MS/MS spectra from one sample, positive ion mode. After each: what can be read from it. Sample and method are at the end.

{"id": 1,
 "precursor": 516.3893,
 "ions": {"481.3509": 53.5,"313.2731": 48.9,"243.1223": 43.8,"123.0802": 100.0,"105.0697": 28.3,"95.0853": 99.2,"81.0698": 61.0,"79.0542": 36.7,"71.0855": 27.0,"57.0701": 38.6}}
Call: Ion formula probably C28H54NO7+. Collision energy 27.5.

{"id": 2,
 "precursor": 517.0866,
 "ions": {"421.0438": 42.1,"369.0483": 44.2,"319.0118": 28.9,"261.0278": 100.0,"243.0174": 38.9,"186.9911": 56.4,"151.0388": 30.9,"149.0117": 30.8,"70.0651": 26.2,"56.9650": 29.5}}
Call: Small ions: 70.0651 C4H8N+. Collision energy 27.5.

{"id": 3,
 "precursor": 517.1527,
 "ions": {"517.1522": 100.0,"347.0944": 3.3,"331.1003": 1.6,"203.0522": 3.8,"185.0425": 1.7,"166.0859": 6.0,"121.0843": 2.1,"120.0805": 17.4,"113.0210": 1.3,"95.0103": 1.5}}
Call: Small ions: 120.0805 C8H10N+. Collision energy 27.5.

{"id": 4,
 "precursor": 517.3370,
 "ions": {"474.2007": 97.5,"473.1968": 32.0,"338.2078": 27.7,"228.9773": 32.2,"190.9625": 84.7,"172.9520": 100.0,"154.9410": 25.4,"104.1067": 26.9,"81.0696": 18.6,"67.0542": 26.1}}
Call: Small ions: 104.1067 C5H14NO+, 81.0696 C6H9+, 67.0542 C5H7+. Collision energy 27.5.

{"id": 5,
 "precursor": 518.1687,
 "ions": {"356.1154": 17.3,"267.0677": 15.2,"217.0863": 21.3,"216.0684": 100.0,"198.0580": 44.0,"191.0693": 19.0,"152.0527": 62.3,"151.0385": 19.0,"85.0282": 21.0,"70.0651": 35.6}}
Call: Ranked ion formulas (unconfirmed): C22H32NO11S+ 0.85. Neutral losses: C6H10O5 to 356.1154. Small ions: 85.0282 C4H5O2+, 70.0651 C4H8N+. Collision energy 27.5.

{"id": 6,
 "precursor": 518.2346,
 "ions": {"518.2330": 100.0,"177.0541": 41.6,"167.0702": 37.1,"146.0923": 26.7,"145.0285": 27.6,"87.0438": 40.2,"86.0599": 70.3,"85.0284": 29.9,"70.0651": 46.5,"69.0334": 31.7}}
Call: Ranked ion formulas (unconfirmed): C22H36N3O11+ 0.22. Small ions: 167.0702 C9H11O3+, 146.0923 C5H12N3O2+, 87.0438 C4H7O2+, 86.0599 C4H8NO+, 85.0284 C4H5O2+, 70.0651 C4H8N+, 69.0334 C4H5O+. Collision energy 27.5.

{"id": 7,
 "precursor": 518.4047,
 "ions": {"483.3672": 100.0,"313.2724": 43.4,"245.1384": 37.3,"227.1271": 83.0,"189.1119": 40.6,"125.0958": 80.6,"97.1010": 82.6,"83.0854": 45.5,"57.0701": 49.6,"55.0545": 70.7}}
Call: Ion formula probably C28H56NO7+. Collision energy 27.5.

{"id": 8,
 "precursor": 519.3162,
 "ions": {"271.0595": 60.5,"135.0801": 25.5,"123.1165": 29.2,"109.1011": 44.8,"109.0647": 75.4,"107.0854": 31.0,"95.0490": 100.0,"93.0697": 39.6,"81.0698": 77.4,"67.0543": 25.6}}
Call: Ranked ion formulas (unconfirmed): C26H47O10+ 0.87. If right, neutral C26H46O10, [M+H]+. Small ions: 123.1165 C9H15+, 109.1011 C8H13+, 109.0647 C7H9O+, 107.0854 C8H11+, 95.0490 C6H7O+, 93.0697 C7H9+, 81.0698 C6H9+, 67.0543 C5H7+. Collision energy 27.5.

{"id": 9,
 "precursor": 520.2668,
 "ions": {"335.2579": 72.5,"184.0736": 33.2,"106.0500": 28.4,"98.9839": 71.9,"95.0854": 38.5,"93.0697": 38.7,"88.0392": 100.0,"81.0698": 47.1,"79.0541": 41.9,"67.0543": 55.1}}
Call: Probably LPS 18:3, C24H42NO9P, as [M+H]+. Estimated probability 0.74. Collision energy 27.5.

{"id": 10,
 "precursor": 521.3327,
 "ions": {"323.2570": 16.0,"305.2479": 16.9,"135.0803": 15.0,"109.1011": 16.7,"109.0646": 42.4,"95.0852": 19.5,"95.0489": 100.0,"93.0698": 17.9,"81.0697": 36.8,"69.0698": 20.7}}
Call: Ion C26H49O10+, likely [M+H]+ of C26H48O10; structure open. Estimated probability 0.73. Collision energy 27.5.

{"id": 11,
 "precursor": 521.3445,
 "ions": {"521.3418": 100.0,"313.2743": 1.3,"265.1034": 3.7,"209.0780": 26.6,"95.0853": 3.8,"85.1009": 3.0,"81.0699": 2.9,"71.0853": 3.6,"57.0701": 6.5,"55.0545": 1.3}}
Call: Ion formula probably C28H50NaO7+. Collision energy 27.5.

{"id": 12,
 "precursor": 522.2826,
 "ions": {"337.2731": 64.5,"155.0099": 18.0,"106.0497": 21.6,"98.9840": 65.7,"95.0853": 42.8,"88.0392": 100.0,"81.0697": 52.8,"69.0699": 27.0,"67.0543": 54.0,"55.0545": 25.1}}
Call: A weak lead: LPS 18:2, C24H44NO9P, [M+H]+. Estimated probability 0.58. Collision energy 27.5.

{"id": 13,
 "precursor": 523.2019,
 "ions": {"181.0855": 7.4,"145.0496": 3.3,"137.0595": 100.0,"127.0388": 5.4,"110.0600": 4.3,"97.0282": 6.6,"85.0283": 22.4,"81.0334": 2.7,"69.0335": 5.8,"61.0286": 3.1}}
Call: Ion formula probably C22H35O14+. Estimated probability 0.85. Collision energy 27.5.

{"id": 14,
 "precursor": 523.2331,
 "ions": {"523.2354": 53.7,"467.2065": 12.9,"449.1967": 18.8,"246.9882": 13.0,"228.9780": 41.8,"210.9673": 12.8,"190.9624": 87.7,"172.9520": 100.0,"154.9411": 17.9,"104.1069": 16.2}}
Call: Small ions: 104.1069 C5H14NO+. Collision energy 27.5.

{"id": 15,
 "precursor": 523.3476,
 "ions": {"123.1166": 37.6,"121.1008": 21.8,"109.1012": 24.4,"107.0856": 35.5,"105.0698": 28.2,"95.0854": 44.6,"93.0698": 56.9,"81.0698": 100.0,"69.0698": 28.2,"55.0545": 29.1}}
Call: Ranked ion formulas (unconfirmed): C26H51O10+ 0.77. If right, neutral C26H50O10, [M+H]+. Small ions: 123.1166 C9H15+, 107.0856 C8H11+, 105.0698 C8H9+, 95.0854 C7H11+, 93.0698 C7H9+, 81.0698 C6H9+, 69.0698 C5H9+, 55.0545 C4H7+. Collision energy 27.5.

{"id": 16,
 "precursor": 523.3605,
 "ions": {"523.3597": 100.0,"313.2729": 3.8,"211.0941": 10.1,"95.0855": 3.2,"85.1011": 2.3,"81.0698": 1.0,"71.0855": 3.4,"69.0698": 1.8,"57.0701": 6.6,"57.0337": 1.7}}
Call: Ion formula probably C28H52NaO7+. Collision energy 27.5.

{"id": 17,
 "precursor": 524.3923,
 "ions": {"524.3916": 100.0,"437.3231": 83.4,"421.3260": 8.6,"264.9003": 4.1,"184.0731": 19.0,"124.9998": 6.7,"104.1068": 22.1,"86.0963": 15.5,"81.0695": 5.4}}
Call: Ranked ion formulas (unconfirmed): C28H55NNaO6+ 0.20. Small ions: 104.1068 C5H14NO+, 86.0963 C5H12N+, 81.0695 C6H9+. Collision energy 27.5.

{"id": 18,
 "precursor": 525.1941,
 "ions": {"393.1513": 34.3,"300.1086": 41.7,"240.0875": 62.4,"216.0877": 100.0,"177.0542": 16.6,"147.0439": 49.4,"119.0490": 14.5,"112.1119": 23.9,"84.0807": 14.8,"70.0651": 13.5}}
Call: Ion C21H29N6O10+, likely [M+H]+ of C21H28N6O10; structure open. Likely class: Purine nucleosides. Estimated probability 0.74. Collision energy 27.5.
Structure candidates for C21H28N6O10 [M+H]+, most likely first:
  COC(=O)NC(C(=O)OC)C(O)Cc1c(C)nc2n(C)c3c(ncn3C3OC(CO)C(O)C3O)c(=O)n12, p=0.39
  COC(=O)NC(CCc1c(CO)nc2n(C)c3c(ncn3C3OC(CO)C(O)C3O)c(=O)n12)C(=O)OC (in silico), p=0.04
  COC(=O)NC(C(=O)OC)C(Cc1c(C)nc2n(C)c3c(ncn3C3OC(CO)CC3O)c(=O)n12)OO (in silico), p=0.03
  none of these, p=0.54

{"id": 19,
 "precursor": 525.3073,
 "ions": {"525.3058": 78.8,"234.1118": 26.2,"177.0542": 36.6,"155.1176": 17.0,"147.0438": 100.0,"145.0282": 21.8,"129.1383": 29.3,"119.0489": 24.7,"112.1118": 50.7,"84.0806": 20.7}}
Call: Tentatively COc1cc(C=CC(=O)N(CCCNCCCCNCCCN)C(=O)C=Cc2ccc(O)cc2)ccc1O or a related isomer (C29H40N4O5, [M+H]+). Estimated probability 0.52. Collision energy 27.5.
Structure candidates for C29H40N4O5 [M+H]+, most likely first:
  COc1cc(C=CC(=O)N(CCCNCCCCNCCCN)C(=O)C=Cc2ccc(O)cc2)ccc1O, p=0.35
  none of these, p=0.65

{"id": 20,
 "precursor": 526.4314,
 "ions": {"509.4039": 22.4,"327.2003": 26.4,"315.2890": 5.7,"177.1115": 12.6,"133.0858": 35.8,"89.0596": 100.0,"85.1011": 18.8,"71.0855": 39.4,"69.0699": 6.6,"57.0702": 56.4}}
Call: Tentatively CCCCCCCCCCCCCOCCOCCOCCOCCOCCOCCOCCO or a related isomer (C27H56O8, [M+NH4]+). Likely class: Organooxygen compounds. Estimated probability 0.69. Collision energy 27.5.
Structure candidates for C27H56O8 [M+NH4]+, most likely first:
  CCCCCCCCCCCCCOCCOCCOCCOCCOCCOCCOCCO, p=0.69
  CC(C)CCCCCCCCCCOCCOCCOCCOCCOCCOCCOCCO, p=0.04
  none of these, p=0.27

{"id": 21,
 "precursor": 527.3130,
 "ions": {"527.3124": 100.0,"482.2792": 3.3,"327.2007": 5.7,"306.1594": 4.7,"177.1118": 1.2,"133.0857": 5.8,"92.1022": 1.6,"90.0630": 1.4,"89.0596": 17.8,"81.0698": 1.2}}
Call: Small ions: 133.0857 C6H13O3+, 89.0596 C4H9O2+, 81.0698 C6H9+. Collision energy 27.5.

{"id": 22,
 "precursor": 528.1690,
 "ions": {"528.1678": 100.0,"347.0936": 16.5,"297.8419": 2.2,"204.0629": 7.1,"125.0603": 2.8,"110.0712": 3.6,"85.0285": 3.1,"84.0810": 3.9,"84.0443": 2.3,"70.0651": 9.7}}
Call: Ion formula probably C21H31NNaO13+. Estimated probability 0.75. Collision energy 27.5.

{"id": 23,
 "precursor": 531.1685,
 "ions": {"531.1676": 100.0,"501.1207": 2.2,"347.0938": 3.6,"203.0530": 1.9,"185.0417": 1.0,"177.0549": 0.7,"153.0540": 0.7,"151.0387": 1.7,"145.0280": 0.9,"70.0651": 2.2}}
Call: Small ions: 153.0540 C8H9O3+, 70.0651 C4H8N+. Collision energy 27.5.

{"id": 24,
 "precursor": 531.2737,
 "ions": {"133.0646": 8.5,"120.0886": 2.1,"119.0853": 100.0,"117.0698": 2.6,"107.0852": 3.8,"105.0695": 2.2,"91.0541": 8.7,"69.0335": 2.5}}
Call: Small ions: 119.0853 C9H11+, 91.0541 C7H7+. Collision energy 27.5.

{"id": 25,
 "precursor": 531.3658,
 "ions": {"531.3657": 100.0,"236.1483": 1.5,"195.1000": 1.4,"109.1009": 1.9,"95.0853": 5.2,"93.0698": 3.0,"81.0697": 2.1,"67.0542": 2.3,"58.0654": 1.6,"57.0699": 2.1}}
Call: Ion formula probably C30H52NaO6+. Estimated probability 0.76. Collision energy 27.5.

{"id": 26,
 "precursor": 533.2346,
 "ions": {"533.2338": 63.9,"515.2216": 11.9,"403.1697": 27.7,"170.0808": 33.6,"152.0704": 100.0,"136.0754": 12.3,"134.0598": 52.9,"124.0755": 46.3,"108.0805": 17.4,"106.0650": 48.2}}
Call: Ranked ion formulas (unconfirmed): C23H37N2O12+ 0.71. If right, neutral C23H36N2O12, [M+H]+. Small ions: 170.0808 C8H12NO3+, 152.0704 C8H10NO2+, 136.0754 C8H10NO+, 124.0755 C7H10NO+, 108.0805 C7H10N+, 106.0650 C7H8N+. Collision energy 27.5.

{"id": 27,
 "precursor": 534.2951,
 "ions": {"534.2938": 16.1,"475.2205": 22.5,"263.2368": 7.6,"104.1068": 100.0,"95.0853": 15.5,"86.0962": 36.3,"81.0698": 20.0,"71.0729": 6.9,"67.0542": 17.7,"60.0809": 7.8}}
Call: Probably LPC 16:0, C24H50NO7P, as [M+K]+. Estimated probability 0.75. Collision energy 27.5.

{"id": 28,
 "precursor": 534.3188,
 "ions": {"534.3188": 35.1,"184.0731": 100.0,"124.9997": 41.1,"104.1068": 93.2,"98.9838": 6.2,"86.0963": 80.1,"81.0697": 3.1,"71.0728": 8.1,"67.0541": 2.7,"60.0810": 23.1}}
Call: Probably PC 18:2, C26H48NO8P, as [M+H]+. Estimated probability 0.71. Collision energy 27.5.

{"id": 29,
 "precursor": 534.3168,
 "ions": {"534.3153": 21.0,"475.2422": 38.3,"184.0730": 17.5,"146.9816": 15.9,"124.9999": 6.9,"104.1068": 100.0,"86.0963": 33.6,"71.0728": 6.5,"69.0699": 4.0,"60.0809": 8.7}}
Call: A weak lead: LPC 16:0;O, C24H50NO8P, [M+Na]+. Estimated probability 0.95. Collision energy 27.5.

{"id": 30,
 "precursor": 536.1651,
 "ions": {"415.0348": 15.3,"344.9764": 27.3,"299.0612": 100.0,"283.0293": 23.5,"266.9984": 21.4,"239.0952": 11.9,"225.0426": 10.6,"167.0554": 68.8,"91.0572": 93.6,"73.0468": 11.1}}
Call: Reads as siloxane background ion. Estimated probability 0.95. Collision energy 27.5.

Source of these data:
Study organism: Triticum aestivum
Mass spectrometer: Q Exactive
Title: Reference metabolome of Triticum aestivum, several tissues, redundant spectra removed
